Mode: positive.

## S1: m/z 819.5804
819.5809:100 <C42H84NaO13+ (precursor)>
683.4561:9 <C34H67O13+ (loss of C8H17Na)>
817.5309:4
Ion formula probably C42H84NaO13+. This ion alone may not settle the call. Confidence 0.68. Retention 1351 s.

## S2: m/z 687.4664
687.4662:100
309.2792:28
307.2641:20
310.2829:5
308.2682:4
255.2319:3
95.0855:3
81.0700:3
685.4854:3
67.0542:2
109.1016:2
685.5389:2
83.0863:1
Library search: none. Formula: undetermined. Fragments with one fitting formula: 109.1016 C8H13+, 95.0855 C7H11+, 83.0863 C6H11+, 81.0700 C6H9+, 67.0542 C5H7+. Retention 1497 s.

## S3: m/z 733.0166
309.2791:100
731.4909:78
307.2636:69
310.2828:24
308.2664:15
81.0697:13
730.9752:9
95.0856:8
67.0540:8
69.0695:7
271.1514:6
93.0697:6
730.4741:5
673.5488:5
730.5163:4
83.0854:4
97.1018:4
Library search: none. Formula: undetermined. Fragments with one fitting formula: 95.0856 C7H11+, 93.0697 C7H9+, 81.0697 C6H9+, 69.0695 C5H9+, 67.0540 C5H7+. Retention 1518 s.

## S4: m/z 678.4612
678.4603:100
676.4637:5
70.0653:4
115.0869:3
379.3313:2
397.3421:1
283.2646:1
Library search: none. Formula: undetermined. Fragments with one fitting formula: 115.0869 C5H11N2O+, 70.0653 C4H8N+. Often a marker: 70.0653 (proline immonium); isomers are possible. Retention 1499 s.

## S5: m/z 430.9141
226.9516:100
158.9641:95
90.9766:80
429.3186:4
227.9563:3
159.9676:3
Likely inorganic or metal-containing ion. Confidence 0.80. Retention 1642 s.

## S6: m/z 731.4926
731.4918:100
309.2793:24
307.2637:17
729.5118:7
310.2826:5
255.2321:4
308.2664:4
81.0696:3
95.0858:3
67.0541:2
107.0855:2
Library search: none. Formula: undetermined. Fragments with one fitting formula: 107.0855 C8H11+, 95.0858 C7H11+, 67.0541 C5H7+. Retention 1521 s.

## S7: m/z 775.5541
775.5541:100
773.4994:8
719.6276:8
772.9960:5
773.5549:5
Ion formula probably C40H80NaO12+. This ion alone may not settle the call. Retention 1347 s.

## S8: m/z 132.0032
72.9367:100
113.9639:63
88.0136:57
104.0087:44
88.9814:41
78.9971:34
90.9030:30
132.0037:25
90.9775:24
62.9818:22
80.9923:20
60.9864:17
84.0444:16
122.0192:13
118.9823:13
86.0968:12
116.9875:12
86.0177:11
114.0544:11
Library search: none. Formula: undetermined. Precursor loses CO to 104.0087, CO2 to 88.0136. Retention 1664 s.

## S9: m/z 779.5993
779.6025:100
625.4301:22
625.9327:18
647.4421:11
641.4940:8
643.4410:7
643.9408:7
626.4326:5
Ion formula probably C44H84NaO9+. This scan alone may not settle the call. Retention 1482 s.

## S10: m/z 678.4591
678.4597:100 <C39H60N5O5+ (precursor)>
70.0651:2 <C4H8N+>
115.0868:2 <C5H11N2O+>
676.4943:1
379.3318:1 <C23H43N2O2+>
Ion formula probably C39H60N5O5+. This scan alone may not settle the call. Confidence 0.70. Retention 1404 s.

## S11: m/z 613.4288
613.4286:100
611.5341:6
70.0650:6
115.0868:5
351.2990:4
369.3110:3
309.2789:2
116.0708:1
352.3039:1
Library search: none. Formula: undetermined. Fragments with one fitting formula: 116.0708 C5H10NO2+, 115.0868 C5H11N2O+, 70.0650 C4H8N+. Often a marker: 70.0650 (proline immonium); isomers are possible. Retention 1545 s.

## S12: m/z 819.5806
819.5806:100 <C42H84NaO13+ (precursor)>
683.4565:4 <C34H67O13+ (loss of C8H17Na)>
642.5048:4
Ion formula probably C42H84NaO13+. This ion alone may not settle the call. Confidence 0.72. Retention 1353 s.

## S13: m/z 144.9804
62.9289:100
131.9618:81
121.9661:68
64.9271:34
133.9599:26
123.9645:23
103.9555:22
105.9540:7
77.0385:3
Likely inorganic or metal-containing ion. Confidence 0.80. Retention 1605 s.

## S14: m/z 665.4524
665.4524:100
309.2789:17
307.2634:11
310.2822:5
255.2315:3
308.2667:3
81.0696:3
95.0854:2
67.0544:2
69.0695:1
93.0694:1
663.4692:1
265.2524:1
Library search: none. Formula: undetermined. Fragments with one fitting formula: 95.0854 C7H11+, 69.0695 C5H9+, 67.0544 C5H7+. Retention 1492 s.

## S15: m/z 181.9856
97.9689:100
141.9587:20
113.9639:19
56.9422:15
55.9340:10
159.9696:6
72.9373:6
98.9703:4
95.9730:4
Likely inorganic or metal-containing ion. Confidence 0.80. Retention 1671 s.

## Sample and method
The study covers: Alphaproteobacteria, Gammaproteobacteria, Epsilonproteobacteria, Rubrobacteridae
Acquired on: maXis
Run details: method: C18 reversed phase, positive ESI, maXis QToF; extract: acetone extract of biomass; material: bacterial cells
Study: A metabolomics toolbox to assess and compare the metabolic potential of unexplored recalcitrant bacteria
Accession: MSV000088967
